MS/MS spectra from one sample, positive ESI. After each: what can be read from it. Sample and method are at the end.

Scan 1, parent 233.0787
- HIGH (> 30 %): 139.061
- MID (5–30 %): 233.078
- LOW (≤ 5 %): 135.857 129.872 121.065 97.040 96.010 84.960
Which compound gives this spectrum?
Ranked ion formulas (unconfirmed): C9H9N6O2+ 0.12. Small ions: 139.061 C5H7N4O+. Retention 1.0 min.

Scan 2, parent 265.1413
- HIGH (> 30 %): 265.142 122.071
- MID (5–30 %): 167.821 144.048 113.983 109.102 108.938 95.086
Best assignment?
Small ions: 122.071 C6H8N3+, 109.102 C8H13+, 95.086 C7H11+. Retention 1.0 min.

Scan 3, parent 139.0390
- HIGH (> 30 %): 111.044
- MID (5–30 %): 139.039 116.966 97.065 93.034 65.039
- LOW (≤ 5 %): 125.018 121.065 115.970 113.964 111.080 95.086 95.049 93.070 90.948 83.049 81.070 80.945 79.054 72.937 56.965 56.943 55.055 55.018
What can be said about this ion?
Likely formula C7H6O3 ([M+H]+, ion C7H7O3+). Retention 1.0 min.
Fragment ions: 139.039 C7H7O3+ precursor; 111.044 C6H7O2+ loss of CO; 93.034 C6H5O+ loss of CH2O2; 65.039 C5H5+ loss of C2H2O3
Possible structures for C7H6O3 [M+H]+ (probability): 3,4-Dihydroxybenzaldehyde, O=Cc1ccc(O)c(O)c1: 0.38; 2,5-Dihydroxybenzaldehyde, O=Cc1cc(O)ccc1O: 0.11; 2,3-Dihydroxybenzaldehyde, O=Cc1cccc(O)c1O: 0.10; 3,5-Dihydroxybenzaldehyde, O=Cc1cc(O)cc(O)c1: 0.04; none of these: 0.37

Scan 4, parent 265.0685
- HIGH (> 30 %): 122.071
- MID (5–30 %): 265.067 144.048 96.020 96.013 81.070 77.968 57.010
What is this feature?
Composition C11H14NaO6+; not identified further. Another ion of the same compound would help confirm this. Retention 1.0 min.

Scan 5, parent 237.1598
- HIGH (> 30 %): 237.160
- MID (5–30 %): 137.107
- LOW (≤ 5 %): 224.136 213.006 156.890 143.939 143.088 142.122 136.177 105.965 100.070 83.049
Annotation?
Best ion formula, uncertain: C13H21N2O2+. Retention 1.1 min.

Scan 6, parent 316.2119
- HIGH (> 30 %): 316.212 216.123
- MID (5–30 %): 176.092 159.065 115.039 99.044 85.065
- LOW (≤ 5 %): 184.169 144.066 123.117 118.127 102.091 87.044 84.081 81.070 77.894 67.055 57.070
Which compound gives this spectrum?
Tentatively COC(=O)CCC(=O)OCCN1C(C)(C)CC(O)CC1(C)C (C16H29NO5, [M+H]+). Retention 1.1 min.
Fragment ions: 316.212 C16H30NO5+ precursor; 216.123 C10H18NO4+ loss of C6H12O; 176.092 C7H14NO4+ loss of C9H16O; 159.065 C7H11O4+ loss of C9H19NO; 123.117 C9H15+ loss of C7H15NO5; 115.039 C5H7O3+; 102.091 C5H12NO+; 99.044 C5H7O2+; 85.065 C5H9O+; 84.081 C5H10N+
Possible structures for C16H29NO5 [M+H]+ (probability): COC(=O)CCC(=O)OCCN1C(C)(C)CC(O)CC1(C)C: 0.66; C=C(CC(=O)OC)OOCCN1C(C)(C)CC(O)CC1(C)C: 0.06; COC(=O)CCC(=O)OCCN1C(C)(C)CCC(O)C1(C)C: 0.03; none of these: 0.25

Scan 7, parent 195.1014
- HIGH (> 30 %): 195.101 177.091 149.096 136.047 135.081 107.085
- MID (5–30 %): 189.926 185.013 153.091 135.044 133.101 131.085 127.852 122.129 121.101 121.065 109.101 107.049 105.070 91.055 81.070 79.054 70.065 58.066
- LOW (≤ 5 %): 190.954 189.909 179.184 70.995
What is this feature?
Neutral losses: H2O to 177.091, CH2O2 to 149.096, C2H4O2 to 135.081, CH2O2 + H2O to 131.085. Small ions: 153.091 C9H13O2+, 149.096 C10H13O+, 135.081 C9H11O+, 131.085 C10H11+, 121.065 C8H9O+, 109.101 C8H13+, 107.085 C8H11+, 107.049 C7H7O+, 105.070 C8H9+, 91.055 C7H7+, 81.070 C6H9+, 79.054 C6H7+, 70.065 C4H8N+, 58.066 C3H8N+. Retention 1.1 min.

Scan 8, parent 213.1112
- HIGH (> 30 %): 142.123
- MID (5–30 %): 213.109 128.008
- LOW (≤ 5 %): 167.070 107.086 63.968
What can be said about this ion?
Best ion formula, uncertain: C11H17O4+. This scan alone may not settle the call. Retention 1.1 min.

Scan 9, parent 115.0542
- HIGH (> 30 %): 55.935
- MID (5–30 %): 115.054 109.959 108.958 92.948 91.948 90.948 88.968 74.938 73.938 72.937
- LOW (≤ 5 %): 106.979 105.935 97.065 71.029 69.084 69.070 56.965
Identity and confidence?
Reads as inorganic or metal-containing ion. Retention 1.1 min.

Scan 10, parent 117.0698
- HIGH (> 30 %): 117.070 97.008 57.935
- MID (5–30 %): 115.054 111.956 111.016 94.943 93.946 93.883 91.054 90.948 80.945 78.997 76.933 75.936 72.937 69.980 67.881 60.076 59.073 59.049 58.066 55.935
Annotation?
Best ion formula, uncertain: C9H9+. Retention 1.2 min.

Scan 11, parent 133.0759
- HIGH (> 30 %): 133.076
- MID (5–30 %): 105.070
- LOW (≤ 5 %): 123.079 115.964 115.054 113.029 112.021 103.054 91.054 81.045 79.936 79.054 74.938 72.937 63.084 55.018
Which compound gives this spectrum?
Composition C8H9N2+; not identified further. This scan alone may not settle the call. Retention 1.2 min.

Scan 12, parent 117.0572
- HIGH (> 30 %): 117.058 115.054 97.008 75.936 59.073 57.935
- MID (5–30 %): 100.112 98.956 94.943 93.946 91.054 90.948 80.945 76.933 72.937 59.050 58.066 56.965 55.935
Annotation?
Unassigned. Retention 1.2 min.

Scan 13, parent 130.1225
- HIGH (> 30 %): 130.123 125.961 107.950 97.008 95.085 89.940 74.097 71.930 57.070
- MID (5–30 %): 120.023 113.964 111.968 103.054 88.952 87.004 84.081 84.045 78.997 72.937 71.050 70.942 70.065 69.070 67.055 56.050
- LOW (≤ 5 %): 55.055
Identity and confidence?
Composition C7H16NO+; not identified further. Retention 1.2 min.

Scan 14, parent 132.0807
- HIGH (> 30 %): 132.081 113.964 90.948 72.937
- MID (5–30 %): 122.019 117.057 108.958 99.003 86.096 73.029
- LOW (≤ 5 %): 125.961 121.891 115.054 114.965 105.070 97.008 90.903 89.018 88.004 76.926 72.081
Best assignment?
Best ion formula, uncertain: C9H10N+. Some main peaks are unassigned, so the spectrum may be mixed. Retention 1.3 min.

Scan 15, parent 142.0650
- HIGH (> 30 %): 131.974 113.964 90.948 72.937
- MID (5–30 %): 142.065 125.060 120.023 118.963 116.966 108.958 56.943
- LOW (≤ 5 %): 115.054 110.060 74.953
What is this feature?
Reads as inorganic or metal-containing ion. Retention 1.3 min.

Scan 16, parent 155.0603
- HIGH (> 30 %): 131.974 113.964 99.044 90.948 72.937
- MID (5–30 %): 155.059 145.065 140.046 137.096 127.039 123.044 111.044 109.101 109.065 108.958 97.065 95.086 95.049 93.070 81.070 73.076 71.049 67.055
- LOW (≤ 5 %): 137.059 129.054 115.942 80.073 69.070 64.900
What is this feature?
Small ions: 95.086 C7H11+, 93.070 C7H9+, 81.070 C6H9+, 73.076 C3H9N2+. Retention 1.3 min.

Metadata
Source given for the study: environmental samples
Acquired on: Q Exactive
Study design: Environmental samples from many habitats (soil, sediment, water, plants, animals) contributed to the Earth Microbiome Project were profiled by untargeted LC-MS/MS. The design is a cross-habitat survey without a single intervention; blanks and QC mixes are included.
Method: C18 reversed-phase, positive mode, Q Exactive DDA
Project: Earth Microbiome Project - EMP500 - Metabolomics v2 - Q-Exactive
